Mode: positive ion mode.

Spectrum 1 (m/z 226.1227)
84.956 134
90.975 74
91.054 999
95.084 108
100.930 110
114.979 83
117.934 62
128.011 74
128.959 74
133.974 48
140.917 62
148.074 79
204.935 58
Tentative composition C15H16NO+. A better scan would help confirm this. (p = 0.90). Retention 4.9 min.
Peaks: 91.054 C7H7+

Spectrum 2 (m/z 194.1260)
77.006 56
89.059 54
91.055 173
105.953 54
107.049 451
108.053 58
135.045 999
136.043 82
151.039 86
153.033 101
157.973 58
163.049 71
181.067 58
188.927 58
C12H17O2+; most likely C12H16O2 as [M+H]+. No structure assigned. What was isolated is the M+1 isotope of that ion. (p = 0.73). Retention 3.6 min.

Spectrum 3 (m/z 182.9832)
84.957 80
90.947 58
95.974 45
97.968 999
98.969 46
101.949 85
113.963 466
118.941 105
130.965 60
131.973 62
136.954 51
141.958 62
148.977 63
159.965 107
Reads as inorganic or metal-containing ion. (p = 0.65). Retention 1.3 min.

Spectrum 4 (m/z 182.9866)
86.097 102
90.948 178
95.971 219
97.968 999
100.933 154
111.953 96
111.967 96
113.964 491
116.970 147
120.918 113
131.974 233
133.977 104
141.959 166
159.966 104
Reads as inorganic or metal-containing ion. (p = 0.80). Retention 1.7 min.

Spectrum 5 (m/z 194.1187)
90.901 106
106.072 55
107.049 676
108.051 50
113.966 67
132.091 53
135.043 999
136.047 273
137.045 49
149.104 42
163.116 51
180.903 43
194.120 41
Tentative composition C11H16NO2+. A better scan would help confirm this. Retention 3.3 min.

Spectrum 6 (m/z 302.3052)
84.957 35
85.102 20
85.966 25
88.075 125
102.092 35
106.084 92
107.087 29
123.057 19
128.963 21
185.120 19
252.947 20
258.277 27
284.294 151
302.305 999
Composition C18H40NO2+; not identified further. Retention 5.1 min.

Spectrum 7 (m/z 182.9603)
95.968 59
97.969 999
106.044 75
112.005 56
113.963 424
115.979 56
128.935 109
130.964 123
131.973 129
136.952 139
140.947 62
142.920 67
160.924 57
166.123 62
Reads as inorganic or metal-containing ion. (p = 0.65). Retention 2.2 min.

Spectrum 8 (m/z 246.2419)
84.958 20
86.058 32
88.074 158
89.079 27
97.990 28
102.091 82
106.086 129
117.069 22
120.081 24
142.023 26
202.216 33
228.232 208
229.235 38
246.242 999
Composition C14H32NO2+; not identified further. A better scan would help confirm this. (p = 0.96). Retention 3.6 min.
Peaks: 102.091 C5H12NO+ | 106.086 C4H12NO2+ | 202.216 C12H28NO+ | 228.232 C14H30NO+ | 246.242 C14H32NO2+ precursor
Candidates for C14H28O2 [M+NH4]+, with the chance of each: 30% Myristic acid, CCCCCCCCCCCCCC(=O)O | 70% other

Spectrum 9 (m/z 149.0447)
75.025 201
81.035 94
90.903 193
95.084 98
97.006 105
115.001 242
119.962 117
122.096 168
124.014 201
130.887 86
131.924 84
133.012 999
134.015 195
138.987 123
Tentative composition C5H9O5+. Much of the strong signal is not assigned to this ion. Retention 2.9 min.

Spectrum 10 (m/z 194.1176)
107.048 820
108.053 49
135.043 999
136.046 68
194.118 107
Composition C11H16NO2+; not identified further. A better scan would help confirm this. (p = 0.97). Retention 2.2 min.
Peaks: 135.043 C8H7O2+ | 194.118 C11H16NO2+ precursor

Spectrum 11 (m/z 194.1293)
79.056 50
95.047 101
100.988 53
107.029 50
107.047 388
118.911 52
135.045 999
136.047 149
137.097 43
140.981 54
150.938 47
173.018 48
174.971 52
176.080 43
Tentative composition C10H16N3O+. This spectrum alone may not be enough to confirm it. Much of the strong signal is not assigned to this ion. Retention 3.4 min.

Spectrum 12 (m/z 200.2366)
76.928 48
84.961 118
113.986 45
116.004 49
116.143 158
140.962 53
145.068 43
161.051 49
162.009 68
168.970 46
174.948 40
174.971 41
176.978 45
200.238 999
Composition C13H30N+; not identified further. A better scan would help confirm this. Retention 3.9 min.

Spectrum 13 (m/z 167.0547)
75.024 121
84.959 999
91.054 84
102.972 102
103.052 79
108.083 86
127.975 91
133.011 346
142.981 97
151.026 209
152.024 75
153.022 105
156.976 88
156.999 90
Tentative composition C5H11O6+. A better scan would help confirm this. Much of the strong signal is not assigned to this ion. Retention 2.9 min.

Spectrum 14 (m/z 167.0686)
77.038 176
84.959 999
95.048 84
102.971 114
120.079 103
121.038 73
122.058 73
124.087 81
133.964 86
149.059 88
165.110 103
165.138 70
Small ions: 77.038 C6H5+. Retention 5.5 min.

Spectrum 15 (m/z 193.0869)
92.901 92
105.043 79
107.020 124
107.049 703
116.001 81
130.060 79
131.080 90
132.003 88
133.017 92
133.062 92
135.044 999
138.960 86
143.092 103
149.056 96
C11H13O3+; most likely C11H12O3 as [M+H]+. No structure assigned. A better scan would help confirm this. (p = 0.86). Retention 2.8 min.
Peaks: 107.049 C7H7O+ | 135.044 C8H7O2+
Candidates for C11H12O3 [M+H]+, with the chance of each: 14% Piperonyl acetone, CC(=O)CCc1ccc2c(c1)OCO2 | 86% other

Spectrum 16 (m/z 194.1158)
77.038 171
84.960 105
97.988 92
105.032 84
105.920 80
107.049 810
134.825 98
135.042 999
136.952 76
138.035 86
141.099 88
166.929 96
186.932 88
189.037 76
Mass differences fit C3H9N to 135.042. Small ions: 77.038 C6H5+. Retention 1.6 min.

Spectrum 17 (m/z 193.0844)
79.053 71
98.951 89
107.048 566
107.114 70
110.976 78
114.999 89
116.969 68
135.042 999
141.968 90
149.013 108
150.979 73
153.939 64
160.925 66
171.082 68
Small ions: 79.053 C6H7+. Retention 2.8 min.

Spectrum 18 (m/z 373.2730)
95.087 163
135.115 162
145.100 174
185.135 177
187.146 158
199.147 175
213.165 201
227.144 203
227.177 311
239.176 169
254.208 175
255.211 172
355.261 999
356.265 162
Composition C24H37O3+; not identified further. Retention 4.9 min.

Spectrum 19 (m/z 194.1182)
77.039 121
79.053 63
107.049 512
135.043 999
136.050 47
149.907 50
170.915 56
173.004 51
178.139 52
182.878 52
Composition C11H16NO2+; not identified further. A better scan would help confirm this. Retention 5.3 min.

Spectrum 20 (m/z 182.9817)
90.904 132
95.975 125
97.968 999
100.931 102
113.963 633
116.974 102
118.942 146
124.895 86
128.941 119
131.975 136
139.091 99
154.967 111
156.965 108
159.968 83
Reads as inorganic or metal-containing ion. (p = 0.65). Retention 1.8 min.

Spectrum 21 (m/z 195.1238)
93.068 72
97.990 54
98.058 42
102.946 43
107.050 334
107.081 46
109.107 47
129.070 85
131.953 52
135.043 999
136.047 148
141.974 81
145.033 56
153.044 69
No confident match or formula. Retention 4.4 min.

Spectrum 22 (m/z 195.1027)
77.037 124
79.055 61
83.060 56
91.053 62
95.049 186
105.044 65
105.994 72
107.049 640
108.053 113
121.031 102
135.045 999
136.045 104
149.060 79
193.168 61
C11H15O3+; most likely C11H14O3 as [M+H]+. No structure assigned. A better scan would help confirm this. (p = 0.73). Retention 5.5 min.
Peaks: 79.055 C6H7+ | 95.049 C6H7O+ | 107.049 C7H7O+ | 135.045 C8H7O2+ | 149.060 C9H9O2+

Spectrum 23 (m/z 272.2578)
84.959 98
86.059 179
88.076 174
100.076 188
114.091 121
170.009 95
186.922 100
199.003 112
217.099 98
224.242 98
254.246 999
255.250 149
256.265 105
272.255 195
Composition C16H34NO2+; not identified further. Retention 4.5 min.

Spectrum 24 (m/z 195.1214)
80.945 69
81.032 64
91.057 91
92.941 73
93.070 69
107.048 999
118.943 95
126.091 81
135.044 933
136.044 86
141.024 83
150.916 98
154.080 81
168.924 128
Tentative composition C11H16NO2+. What was isolated is the M+1 isotope of that ion. (p = 0.75). Retention 1.4 min.

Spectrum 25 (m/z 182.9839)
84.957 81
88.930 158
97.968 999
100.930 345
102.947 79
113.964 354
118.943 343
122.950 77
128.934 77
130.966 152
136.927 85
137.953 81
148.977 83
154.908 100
Reads as inorganic or metal-containing ion. (p = 0.80). Retention 1.9 min.

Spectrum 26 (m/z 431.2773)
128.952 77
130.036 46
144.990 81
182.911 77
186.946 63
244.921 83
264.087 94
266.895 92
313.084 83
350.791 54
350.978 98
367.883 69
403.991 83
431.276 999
Tentative composition C24H40NaO5+. A better scan would help confirm this. Retention 4.9 min.

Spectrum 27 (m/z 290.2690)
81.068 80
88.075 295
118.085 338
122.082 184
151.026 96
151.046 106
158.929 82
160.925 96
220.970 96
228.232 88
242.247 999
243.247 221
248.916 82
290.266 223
Composition C16H36NO3+; not identified further. A better scan would help confirm this. (p = 0.95). Retention 4.5 min.
Peaks: 88.075 C4H10NO+ | 122.082 C4H12NO3+ | 228.232 C14H30NO+ | 242.247 C15H32NO+ | 290.266 C16H36NO3+ precursor

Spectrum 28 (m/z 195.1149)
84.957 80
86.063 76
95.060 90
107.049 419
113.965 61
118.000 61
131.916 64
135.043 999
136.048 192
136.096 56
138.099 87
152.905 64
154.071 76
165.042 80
Small ions: 95.060 C5H7N2+. Retention 3.7 min.

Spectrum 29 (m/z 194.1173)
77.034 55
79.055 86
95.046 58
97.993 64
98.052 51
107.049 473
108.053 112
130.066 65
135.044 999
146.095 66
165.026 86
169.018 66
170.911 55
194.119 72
Composition C11H16NO2+; not identified further. A better scan would help confirm this. (p = 0.98). Retention 4.1 min.
Peaks: 79.055 C6H7+ | 107.049 C7H7O+ | 130.066 C9H8N+ | 135.044 C8H7O2+ | 194.119 C11H16NO2+ precursor
Candidates, with the chance of each: 13% (4-carboxyphenyl)methyl-trimethylazanium, C[N+](C)(C)Cc1ccc(C(=O)O)cc1 as [M]+ | 3% 2-phenyl-2-(trimethylazaniumyl)acetate, C[N+](C)(C)C(C(=O)[O-])c1ccccc1 as [M+H]+ | 3% C[N+](C)(C)CC(=O)c1ccc(O)cc1 as [M]+ (in silico) | 81% other

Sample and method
Mass spectrometer: maXis
Study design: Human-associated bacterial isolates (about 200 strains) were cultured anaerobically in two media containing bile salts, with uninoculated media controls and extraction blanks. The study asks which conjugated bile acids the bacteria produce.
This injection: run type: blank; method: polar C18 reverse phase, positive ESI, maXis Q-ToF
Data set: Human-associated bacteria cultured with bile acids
